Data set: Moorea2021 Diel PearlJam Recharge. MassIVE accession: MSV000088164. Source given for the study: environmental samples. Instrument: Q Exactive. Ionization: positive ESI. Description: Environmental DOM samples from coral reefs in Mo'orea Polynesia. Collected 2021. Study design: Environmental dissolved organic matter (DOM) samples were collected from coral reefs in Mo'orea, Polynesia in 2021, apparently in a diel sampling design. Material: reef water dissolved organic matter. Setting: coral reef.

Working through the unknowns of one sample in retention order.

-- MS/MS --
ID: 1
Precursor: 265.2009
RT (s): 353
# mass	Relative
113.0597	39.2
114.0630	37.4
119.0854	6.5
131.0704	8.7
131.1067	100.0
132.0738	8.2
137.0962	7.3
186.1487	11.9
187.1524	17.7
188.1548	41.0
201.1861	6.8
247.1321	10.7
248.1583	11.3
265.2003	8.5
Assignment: Best ion formula, uncertain: C13H29O5+. The call may need more than this one scan.
Chance of each structure for C13H28O5 [M+H]+: 1-[2-[2-(2-butoxyethoxy)ethoxy]ethoxy]propan-2-ol, CCCCOCCOCCOCCOCC(C)O: 0.12; 3-[2-[2-(2-butoxyethoxy)ethoxy]ethoxy]propan-1-ol, CCCCOCCOCCOCCOCCCO (in silico): 0.03; other: 0.85
Assigned peaks: 113.0597: C6H9O2+; 119.0854: C9H11+; 131.0704: C6H11O3+; 131.1067: C7H15O2+; 137.0962: C9H13O+; 265.2003: precursor

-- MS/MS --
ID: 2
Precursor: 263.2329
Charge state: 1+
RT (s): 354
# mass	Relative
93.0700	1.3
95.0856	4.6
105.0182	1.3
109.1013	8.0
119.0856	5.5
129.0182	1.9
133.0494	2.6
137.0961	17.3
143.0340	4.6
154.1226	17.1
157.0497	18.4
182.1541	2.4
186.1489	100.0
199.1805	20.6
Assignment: Ranked ion formulas (unconfirmed): C13H31N2O3+, score 0.29.

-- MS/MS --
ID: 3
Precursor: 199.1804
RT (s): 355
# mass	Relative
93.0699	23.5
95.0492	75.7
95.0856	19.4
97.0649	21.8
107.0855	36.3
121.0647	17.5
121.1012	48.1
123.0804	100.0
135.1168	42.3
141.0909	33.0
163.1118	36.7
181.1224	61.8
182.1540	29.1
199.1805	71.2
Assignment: Best ion formula, uncertain: C11H23N2O+.
Assigned peaks: 93.0699: C7H9+; 95.0492: C6H7O+; 95.0856: C7H11+; 97.0649: C6H9O+; 107.0855: C8H11+ (loss of C3H12N2O); 121.1012: C9H13+ (loss of C2H10N2O); 135.1168: C10H15+ (loss of CH8N2O); 182.1540: C11H20NO+ (loss of NH3); 199.1805: precursor
